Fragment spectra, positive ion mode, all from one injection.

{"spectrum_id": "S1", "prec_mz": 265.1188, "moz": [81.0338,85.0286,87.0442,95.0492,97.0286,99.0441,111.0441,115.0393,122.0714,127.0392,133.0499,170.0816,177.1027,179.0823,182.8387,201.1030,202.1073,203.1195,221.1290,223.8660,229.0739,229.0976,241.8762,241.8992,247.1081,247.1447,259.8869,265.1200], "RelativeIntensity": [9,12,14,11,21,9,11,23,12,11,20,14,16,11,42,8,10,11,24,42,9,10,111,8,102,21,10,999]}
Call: Precursor loses H2O to 247.1081, CO2 to 221.1290. Low-mass fragments fit 170.0816 C8H12NO3+, 133.0499 C5H9O4+, 127.0392 C6H7O3+, 122.0714 C6H8N3+, 115.0393 C5H7O3+, 111.0441 C6H7O2+, 99.0441 C5H7O2+, 97.0286 C5H5O2+, 95.0492 C6H7O+, 87.0442 C4H7O2+, 85.0286 C4H5O2+, 81.0338 C5H5O+. No formula scored well. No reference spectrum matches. tR 44 s.

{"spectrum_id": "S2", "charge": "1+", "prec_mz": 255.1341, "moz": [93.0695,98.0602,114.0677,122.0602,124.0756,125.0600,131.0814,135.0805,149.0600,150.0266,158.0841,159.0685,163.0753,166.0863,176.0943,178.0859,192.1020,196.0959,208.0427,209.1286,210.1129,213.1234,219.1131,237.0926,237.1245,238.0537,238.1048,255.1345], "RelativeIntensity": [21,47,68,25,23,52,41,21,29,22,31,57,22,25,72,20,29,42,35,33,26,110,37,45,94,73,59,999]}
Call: Ion formula probably C12H19N2O4+. (p = 0.87). tR 115 s.
Peak formulas, by exact mass: 255.1345: C12H19N2O4+ precursor; 237.1245: C12H17N2O3+ (loss of H2O); 219.1131: C12H15N2O2+ (loss of 2 H2O); 213.1234: C10H17N2O3+ (loss of C2H2O); 210.1129: C11H16NO3+ (loss of CH3NO); 209.1286: C11H17N2O2+ (loss of CH2O2); 192.1020: C11H14NO2+ (loss of CH5NO2); 178.0859: C10H12NO2+ (loss of C2H7NO2); 176.0943: C10H12N2O+•; 166.0863: C9H12NO2+ (loss of C3H7NO2); 163.0753: C10H11O2+ (loss of C2H8N2O2); 159.0685: C10H9NO+•; 158.0841: C10H10N2+•; 149.0600: C9H9O2+ (loss of C3H10N2O2); 135.0805: C9H11O+ (loss of C3H8N2O3); 131.0814: C5H11N2O2+ (loss of C7H8O2); 125.0600: C7H9O2+ (loss of C5H10N2O2); 124.0756: C7H10NO+ (loss of C5H9NO3); 122.0602: C7H8NO+ (loss of C5H11NO3); 98.0602: C5H8NO+ (loss of C7H11NO3); 93.0695: C7H9+ (loss of C5H10N2O4)

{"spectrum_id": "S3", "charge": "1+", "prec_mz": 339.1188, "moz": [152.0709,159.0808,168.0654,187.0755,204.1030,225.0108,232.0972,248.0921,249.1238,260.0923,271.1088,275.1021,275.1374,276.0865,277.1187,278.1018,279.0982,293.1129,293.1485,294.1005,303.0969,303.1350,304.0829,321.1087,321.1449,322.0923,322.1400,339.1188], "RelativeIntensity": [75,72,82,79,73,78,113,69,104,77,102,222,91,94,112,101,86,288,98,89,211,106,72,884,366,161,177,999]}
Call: C15H19N2O7+; most likely C15H18N2O7 as [M+H]+. No structure assigned. (p = 0.86). tR 109 s.
Peak formulas, by exact mass: 339.1188: C15H19N2O7+ precursor; 322.0923: C15H16NO7+ (loss of NH3); 321.1087: C15H17N2O6+ (loss of H2O); 304.0829: C15H14NO6+ (loss of H2O + NH3); 303.0969: C15H15N2O5+ (loss of 2 H2O); 293.1129: C14H17N2O5+ (loss of CH2O2); 279.0982: C13H15N2O5+ (loss of C2H4O2); 278.1018: C14H16NO5+ (loss of CH3NO2); 277.1187: C14H17N2O4+ (loss of CH2O3); 276.0865: C14H14NO5+ (loss of CH5NO2); 275.1021: C14H15N2O4+ (loss of CH2O2 + H2O); 260.0923: C14H14NO4+ (loss of CH5NO3); 249.1238: C13H17N2O3+ (loss of C2H2O4); 248.0921: C13H14NO4+ (loss of C2H5NO3); 232.0972: C13H14NO3+ (loss of C2H5NO4); 204.1030: C12H14NO2+ (loss of C3H5NO5); 187.0755: C12H11O2+ (loss of C3H8N2O5); 168.0654: C8H10NO3+ (loss of C7H9NO4); 159.0808: C11H11O+ (loss of C4H8N2O6); 152.0709: C8H10NO2+ (loss of C7H9NO5)

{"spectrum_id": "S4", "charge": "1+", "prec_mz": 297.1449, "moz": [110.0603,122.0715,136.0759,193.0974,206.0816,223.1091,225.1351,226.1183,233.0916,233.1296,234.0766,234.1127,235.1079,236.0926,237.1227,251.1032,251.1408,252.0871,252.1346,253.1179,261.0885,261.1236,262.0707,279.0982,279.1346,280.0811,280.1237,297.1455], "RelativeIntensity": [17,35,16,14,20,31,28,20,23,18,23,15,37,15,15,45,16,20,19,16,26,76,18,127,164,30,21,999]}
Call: Precursor loses H2O to 279.1346, 2 H2O to 261.1236, C2H7N to 252.0871, C2H6O to 251.1032. Low-mass fragments fit 136.0759 C8H10NO+, 122.0715 C6H8N3+, 110.0603 C6H8NO+. No formula scored well. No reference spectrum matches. tR 69 s.

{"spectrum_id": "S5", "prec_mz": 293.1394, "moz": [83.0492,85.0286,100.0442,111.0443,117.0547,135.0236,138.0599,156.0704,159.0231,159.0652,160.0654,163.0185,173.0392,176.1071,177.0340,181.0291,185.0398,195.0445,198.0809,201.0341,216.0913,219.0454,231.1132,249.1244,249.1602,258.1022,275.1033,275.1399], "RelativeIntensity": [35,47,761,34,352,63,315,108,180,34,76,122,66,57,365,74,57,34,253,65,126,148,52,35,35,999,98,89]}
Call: Precursor loses H2O + NH3 to 258.1022. Low-mass fragments fit 117.0547 C5H9O3+. No formula scored well. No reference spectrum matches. tR 58 s.

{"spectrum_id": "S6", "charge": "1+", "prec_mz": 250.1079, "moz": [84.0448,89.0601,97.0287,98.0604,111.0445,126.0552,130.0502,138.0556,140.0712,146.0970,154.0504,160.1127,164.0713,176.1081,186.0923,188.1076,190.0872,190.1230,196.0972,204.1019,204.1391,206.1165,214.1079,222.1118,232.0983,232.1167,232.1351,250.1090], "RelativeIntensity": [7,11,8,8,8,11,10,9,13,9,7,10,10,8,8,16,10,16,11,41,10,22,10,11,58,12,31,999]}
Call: Ion formula C13H16NO4+; adduct and structure open. (p = 0.99). tR 42 s.
Peak formulas, by exact mass: 250.1090: C13H16NO4+ precursor; 222.1118: C12H16NO3+ (loss of CO); 204.1019: C12H14NO2+ (loss of CH2O2); 196.0972: C10H14NO3+ (loss of C3H2O); 190.0872: C11H12NO2+ (loss of C2H4O2); 188.1076: C12H14NO+ (loss of CH2O3); 186.0923: C12H12NO+ (loss of CH2O2 + H2O); 176.1081: C11H14NO+ (loss of C2H2O3); 164.0713: C9H10NO2+ (loss of C4H6O2); 160.1127: C11H14N+ (loss of C2H2O4); 154.0504: C7H8NO3+ (loss of C6H8O); 146.0970: C10H12N+ (loss of C3H4O4); 140.0712: C7H10NO2+ (loss of C6H6O2); 138.0556: C7H8NO2+ (loss of C6H8O2); 130.0502: C5H8NO3+ (loss of C8H8O); 126.0552: C6H8NO2+ (loss of C7H8O2); 111.0445: C6H7O2+ (loss of C7H9NO2); 98.0604: C5H8NO+ (loss of C8H8O3); 97.0287: C5H5O2+ (loss of C8H11NO2); 89.0601: C4H9O2+ (loss of C9H7NO2); 84.0448: C4H6NO+ (loss of C9H10O3)

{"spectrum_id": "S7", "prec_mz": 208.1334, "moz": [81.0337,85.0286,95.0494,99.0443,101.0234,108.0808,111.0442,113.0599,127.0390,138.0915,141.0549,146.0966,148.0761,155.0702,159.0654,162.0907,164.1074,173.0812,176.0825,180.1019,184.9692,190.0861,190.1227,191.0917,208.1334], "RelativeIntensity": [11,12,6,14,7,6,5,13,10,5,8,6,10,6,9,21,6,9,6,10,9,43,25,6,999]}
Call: Ion formula C12H18NO2+; adduct and structure open. (p = 0.98). tR 76 s.
Peak formulas, by exact mass: 208.1334: C12H18NO2+ precursor; 190.1227: C12H16NO+ (loss of H2O); 180.1019: C10H14NO2+ (loss of C2H4); 176.0825: C11H12O2+•; 164.1074: C10H14NO+ (loss of C2H4O); 162.0907: C10H12NO+ (loss of C2H6O); 148.0761: C9H10NO+ (loss of C3H8O); 146.0966: C10H12N+ (loss of C2H6O2); 138.0915: C8H12NO+ (loss of C4H6O); 113.0599: C6H9O2+ (loss of C6H9N); 111.0442: C6H7O2+ (loss of C6H11N); 108.0808: C7H10N+ (loss of C5H8O2); 99.0443: C5H7O2+ (loss of C7H11N); 95.0494: C6H7O+ (loss of C6H11NO); 85.0286: C4H5O2+ (loss of C8H13N); 81.0337: C5H5O+ (loss of C7H13NO)

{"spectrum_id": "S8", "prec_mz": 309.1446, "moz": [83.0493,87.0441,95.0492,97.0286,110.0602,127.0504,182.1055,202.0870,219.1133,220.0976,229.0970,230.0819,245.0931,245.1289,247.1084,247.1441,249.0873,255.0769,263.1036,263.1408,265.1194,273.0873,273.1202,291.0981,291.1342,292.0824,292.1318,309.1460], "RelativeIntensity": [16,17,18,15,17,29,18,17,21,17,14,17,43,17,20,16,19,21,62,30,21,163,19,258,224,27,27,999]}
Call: Ion formula C15H21N2O5+; adduct and structure open. This scan alone may not settle the call. tR 90 s.

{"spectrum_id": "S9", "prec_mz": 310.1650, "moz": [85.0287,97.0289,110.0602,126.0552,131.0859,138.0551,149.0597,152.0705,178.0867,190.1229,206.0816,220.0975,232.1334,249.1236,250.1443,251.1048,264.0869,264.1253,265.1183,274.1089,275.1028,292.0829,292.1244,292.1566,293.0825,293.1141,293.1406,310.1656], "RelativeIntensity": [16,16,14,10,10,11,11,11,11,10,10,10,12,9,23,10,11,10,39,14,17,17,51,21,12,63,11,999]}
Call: Precursor loses C2H4O2 to 250.1443. Low-mass fragments fit 152.0705 C8H10NO2+, 138.0551 C7H8NO2+, 131.0859 C10H11+, 126.0552 C6H8NO2+, 110.0602 C6H8NO+, 97.0289 C5H5O2+, 85.0287 C4H5O2+. No formula scored well. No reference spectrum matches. tR 97 s.

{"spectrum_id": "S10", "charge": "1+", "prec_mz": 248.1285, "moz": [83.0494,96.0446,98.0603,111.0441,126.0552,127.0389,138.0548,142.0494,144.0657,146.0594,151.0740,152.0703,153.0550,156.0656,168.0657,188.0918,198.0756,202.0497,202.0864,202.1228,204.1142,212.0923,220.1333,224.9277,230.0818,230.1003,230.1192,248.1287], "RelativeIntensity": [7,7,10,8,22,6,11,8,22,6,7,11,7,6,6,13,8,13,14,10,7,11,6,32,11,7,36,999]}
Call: Ion formula probably C14H18NO3+. (p = 0.67). tR 44 s.
Peak formulas, by exact mass: 248.1287: C14H18NO3+ precursor; 220.1333: C13H18NO2+ (loss of CO); 204.1142: C13H16O2+•; 202.1228: C13H16NO+ (loss of CH2O2); 202.0864: C12H12NO2+ (loss of C2H6O); 168.0657: C8H10NO3+ (loss of C6H8); 156.0656: C7H10NO3+ (loss of C7H8); 153.0550: C8H9O3+ (loss of C6H9N); 152.0703: C8H10NO2+ (loss of C6H8O); 146.0594: C9H8NO+ (loss of C5H10O2); 144.0657: C6H10NO3+ (loss of C8H8); 142.0494: C6H8NO3+ (loss of C8H10); 138.0548: C7H8NO2+ (loss of C7H10O); 127.0389: C6H7O3+ (loss of C8H11N); 126.0552: C6H8NO2+ (loss of C8H10O); 111.0441: C6H7O2+ (loss of C8H11NO); 98.0603: C5H8NO+ (loss of C9H10O2); 96.0446: C5H6NO+ (loss of C9H12O2); 83.0494: C5H7O+ (loss of C9H11NO2)

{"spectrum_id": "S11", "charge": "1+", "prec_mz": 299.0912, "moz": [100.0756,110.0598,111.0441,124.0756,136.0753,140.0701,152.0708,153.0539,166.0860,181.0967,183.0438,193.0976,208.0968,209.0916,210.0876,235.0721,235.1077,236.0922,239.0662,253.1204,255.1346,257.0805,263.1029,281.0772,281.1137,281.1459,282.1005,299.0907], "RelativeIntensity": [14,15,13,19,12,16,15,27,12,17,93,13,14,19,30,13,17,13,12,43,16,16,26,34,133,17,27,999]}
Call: Precursor loses C2H2O to 257.0805. Low-mass fragments fit 152.0708 C8H10NO2+, 124.0756 C7H10NO+, 111.0441 C6H7O2+, 110.0598 C6H8NO+, 100.0756 C5H10NO+. No formula scored well. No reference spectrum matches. tR 57 s.

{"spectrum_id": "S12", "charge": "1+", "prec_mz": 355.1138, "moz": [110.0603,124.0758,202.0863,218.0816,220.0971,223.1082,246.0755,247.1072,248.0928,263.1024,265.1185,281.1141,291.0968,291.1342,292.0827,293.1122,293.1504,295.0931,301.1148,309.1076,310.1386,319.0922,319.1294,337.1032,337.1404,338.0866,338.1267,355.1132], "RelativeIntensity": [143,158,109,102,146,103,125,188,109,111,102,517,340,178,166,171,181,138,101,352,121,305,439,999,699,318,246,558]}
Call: C15H19N2O8+; most likely C15H18N2O8 as [M+H]+. No structure assigned. (p = 0.83). tR 86 s.
Peak formulas, by exact mass: 355.1132: C15H19N2O8+ precursor; 338.0866: C15H16NO8+ (loss of NH3); 337.1032: C15H17N2O7+ (loss of H2O); 319.0922: C15H15N2O6+ (loss of 2 H2O); 309.1076: C14H17N2O6+ (loss of CH2O2); 295.0931: C13H15N2O6+ (loss of C2H4O2); 292.0827: C14H14NO6+ (loss of CH5NO2); 281.1141: C13H17N2O5+ (loss of C2H2O3); 265.1185: C13H17N2O4+ (loss of C2H2O4); 263.1024: C13H15N2O4+ (loss of C2H4O4); 248.0928: C13H14NO4+ (loss of C2H5NO4); 247.1072: C13H15N2O3+ (loss of C2H4O5); 246.0755: C13H12NO4+ (loss of C2H7NO4); 223.1082: C11H15N2O3+ (loss of C4H4O5); 220.0971: C12H14NO3+ (loss of C3H5NO5); 218.0816: C12H12NO3+ (loss of C3H7NO5); 202.0863: C12H12NO2+ (loss of C3H7NO6); 124.0758: C7H10NO+; 110.0603: C6H8NO+

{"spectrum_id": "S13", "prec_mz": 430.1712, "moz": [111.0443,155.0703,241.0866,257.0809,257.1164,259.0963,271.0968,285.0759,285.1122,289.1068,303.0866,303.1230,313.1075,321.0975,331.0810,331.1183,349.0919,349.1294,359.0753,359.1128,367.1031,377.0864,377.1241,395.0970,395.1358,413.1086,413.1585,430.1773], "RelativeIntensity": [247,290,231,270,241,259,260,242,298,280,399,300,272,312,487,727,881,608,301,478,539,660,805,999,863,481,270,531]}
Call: Low-mass fragments fit 155.0703 C8H11O3+, 111.0443 C6H7O2+. No formula scored well. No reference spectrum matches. tR 169 s.

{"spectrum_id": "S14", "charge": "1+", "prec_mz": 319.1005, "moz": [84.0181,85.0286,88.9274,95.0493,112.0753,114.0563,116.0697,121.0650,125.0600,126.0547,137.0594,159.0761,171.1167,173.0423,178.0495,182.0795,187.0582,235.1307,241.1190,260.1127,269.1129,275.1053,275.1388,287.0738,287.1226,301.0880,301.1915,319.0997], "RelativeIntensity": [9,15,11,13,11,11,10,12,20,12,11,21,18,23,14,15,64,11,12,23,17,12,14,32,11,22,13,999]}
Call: Ion formula probably C11H20NaO9+. This ion alone may not settle the call. tR 54 s.

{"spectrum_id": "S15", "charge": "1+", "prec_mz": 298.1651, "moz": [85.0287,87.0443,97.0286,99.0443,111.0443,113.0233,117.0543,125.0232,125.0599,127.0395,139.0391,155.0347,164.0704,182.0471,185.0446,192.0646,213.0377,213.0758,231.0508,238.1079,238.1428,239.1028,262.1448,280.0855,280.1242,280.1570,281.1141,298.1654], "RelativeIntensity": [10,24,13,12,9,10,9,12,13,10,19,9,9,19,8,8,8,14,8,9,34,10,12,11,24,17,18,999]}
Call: C15H24NO5+; most likely C15H23NO5 as [M+H]+. No structure assigned. (p = 0.72). tR 56 s.
Peak formulas, by exact mass: 298.1654: C15H24NO5+ precursor; 262.1448: C15H20NO3+ (loss of 2 H2O); 238.1079: C12H16NO4+ (loss of C3H8O); 213.0758: C10H13O5+ (loss of C5H11N); 185.0446: C8H9O5+ (loss of C7H15N); 164.0704: C9H10NO2+ (loss of C6H14O3); 155.0347: C7H7O4+ (loss of C8H17NO); 139.0391: C7H7O3+ (loss of C8H17NO2); 127.0395: C6H7O3+ (loss of C9H17NO2); 125.0599: C7H9O2+ (loss of C8H15NO3); 125.0232: C6H5O3+ (loss of C9H19NO2); 117.0543: C5H9O3+ (loss of C10H15NO2); 113.0233: C5H5O3+ (loss of C10H19NO2); 111.0443: C6H7O2+ (loss of C9H17NO3); 99.0443: C5H7O2+ (loss of C10H17NO3); 97.0286: C5H5O2+; 87.0443: C4H7O2+; 85.0287: C4H5O2+

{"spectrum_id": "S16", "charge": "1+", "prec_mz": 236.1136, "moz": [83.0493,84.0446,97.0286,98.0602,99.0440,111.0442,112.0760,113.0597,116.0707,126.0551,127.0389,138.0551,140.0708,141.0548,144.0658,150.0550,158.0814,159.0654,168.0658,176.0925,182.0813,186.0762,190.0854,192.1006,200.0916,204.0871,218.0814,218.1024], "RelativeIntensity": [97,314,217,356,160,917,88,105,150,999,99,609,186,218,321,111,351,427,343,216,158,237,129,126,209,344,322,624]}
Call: Likely Methyl 2-acetamido-2-deoxy-glucopyranoside, COC1OC(CO)C(O)C(O)C1NC(C)=O or a close isomer (C9H17NO6, [M+H]+). (p = 0.74). tR 52 s.
Peak formulas, by exact mass: 218.1024: C9H16NO5+ (loss of H2O); 204.0871: C8H14NO5+ (loss of CH4O); 200.0916: C9H14NO4+ (loss of 2 H2O); 186.0762: C8H12NO4+ (loss of CH6O2); 182.0813: C9H12NO3+ (loss of 3 H2O); 176.0925: C7H14NO4+ (loss of C2H4O2); 168.0658: C8H10NO3+ (loss of CH8O3); 159.0654: C7H11O4+ (loss of C2H7NO2); 158.0814: C7H12NO3+ (loss of C2H6O3); 150.0550: C8H8NO2+ (loss of CH10O4); 144.0658: C6H10NO3+ (loss of C3H8O3); 141.0548: C7H9O3+ (loss of C2H9NO3); 140.0708: C7H10NO2+ (loss of C2H8O4); 138.0551: C7H8NO2+ (loss of C2H10O4); 127.0389: C6H7O3+ (loss of C3H11NO3); 126.0551: C6H8NO2+ (loss of C3H10O4); 116.0707: C5H10NO2+ (loss of C4H8O4); 113.0597: C6H9O2+ (loss of C3H9NO4); 112.0760: C6H10NO+ (loss of C3H8O5); 111.0442: C6H7O2+ (loss of C3H11NO4); 99.0440: C5H7O2+ (loss of C4H11NO4); 98.0602: C5H8NO+ (loss of C4H10O5); 97.0286: C5H5O2+ (loss of C4H13NO4); 84.0446: C4H6NO+ (loss of C5H12O5); 83.0493: C5H7O+ (loss of C4H11NO5)

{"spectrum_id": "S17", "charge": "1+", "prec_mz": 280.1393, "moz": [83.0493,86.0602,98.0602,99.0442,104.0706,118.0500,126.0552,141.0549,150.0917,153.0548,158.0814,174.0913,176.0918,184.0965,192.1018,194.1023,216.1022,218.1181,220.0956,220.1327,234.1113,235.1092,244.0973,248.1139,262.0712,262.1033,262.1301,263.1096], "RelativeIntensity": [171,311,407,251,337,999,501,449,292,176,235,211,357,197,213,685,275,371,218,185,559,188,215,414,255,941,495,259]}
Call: C11H22NO7+; most likely C11H21NO7 as [M+H]+. No structure assigned. (p = 0.83). tR 63 s.
Peak formulas, by exact mass: 248.1139: C10H18NO6+ (loss of CH4O); 194.1023: C7H16NO5+ (loss of C4H6O2); 184.0965: C9H14NO3+ (loss of C2H8O4); 176.0918: C7H14NO4+ (loss of C4H8O3); 158.0814: C7H12NO3+ (loss of C4H10O4); 153.0548: C8H9O3+ (loss of C3H13NO4); 150.0917: C9H12NO+ (loss of C2H10O6); 141.0549: C7H9O3+ (loss of C4H13NO4); 126.0552: C6H8NO2+ (loss of C5H14O5); 118.0500: C4H8NO3+ (loss of C7H14O4); 104.0706: C4H10NO2+ (loss of C7H12O5); 99.0442: C5H7O2+ (loss of C6H15NO5); 98.0602: C5H8NO+ (loss of C6H14O6); 86.0602: C4H8NO+ (loss of C7H14O6); 83.0493: C5H7O+ (loss of C6H15NO6)

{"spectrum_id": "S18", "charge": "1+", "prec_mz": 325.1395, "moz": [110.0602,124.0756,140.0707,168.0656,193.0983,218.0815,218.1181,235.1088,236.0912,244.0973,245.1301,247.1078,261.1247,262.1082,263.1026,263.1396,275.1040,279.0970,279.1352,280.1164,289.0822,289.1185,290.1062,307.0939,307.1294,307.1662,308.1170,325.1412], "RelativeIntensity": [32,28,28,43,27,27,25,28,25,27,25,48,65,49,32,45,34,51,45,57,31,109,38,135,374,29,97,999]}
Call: C15H21N2O6+; most likely C15H20N2O6 as [M+H]+. No structure assigned. (p = 0.78). tR 108 s.
Peak formulas, by exact mass: 325.1412: C15H21N2O6+ precursor; 307.1294: C15H19N2O5+ (loss of H2O); 289.1185: C15H17N2O4+ (loss of 2 H2O); 279.1352: C14H19N2O4+ (loss of CH2O2); 279.0970: C13H15N2O5+ (loss of C2H6O); 263.1396: C14H19N2O3+ (loss of CH2O3); 263.1026: C13H15N2O4+ (loss of C2H6O2); 262.1082: C14H16NO4+ (loss of CH5NO2); 247.1078: C13H15N2O3+ (loss of C2H6O3); 244.0973: C14H14NO3+ (loss of CH7NO3); 236.0912: C12H14NO4+ (loss of C3H7NO2); 235.1088: C12H15N2O3+ (loss of C3H6O3); 218.1181: C13H16NO2+ (loss of C2H5NO4); 218.0815: C12H12NO3+ (loss of C3H9NO3); 193.0983: C10H13N2O2+ (loss of C5H8O4); 168.0656: C8H10NO3+ (loss of C7H11NO3); 140.0707: C7H10NO2+ (loss of C8H11NO4); 124.0756: C7H10NO+; 110.0602: C6H8NO+

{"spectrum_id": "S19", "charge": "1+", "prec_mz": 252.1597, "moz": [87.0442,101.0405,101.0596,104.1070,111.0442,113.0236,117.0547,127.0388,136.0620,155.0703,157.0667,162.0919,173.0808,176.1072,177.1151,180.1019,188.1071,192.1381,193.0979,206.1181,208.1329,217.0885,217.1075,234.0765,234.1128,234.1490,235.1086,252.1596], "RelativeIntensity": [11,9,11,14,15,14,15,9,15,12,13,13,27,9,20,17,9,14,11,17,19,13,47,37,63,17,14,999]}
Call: Ion formula probably C14H22NO3+. tR 45 s.

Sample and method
Source given for the study: environmental samples
Mass spectrometer: Q Exactive
Material: reef water dissolved organic matter
Setting: coral reef
Title: Moorea2021 Diel PearlJam Recharge
MassIVE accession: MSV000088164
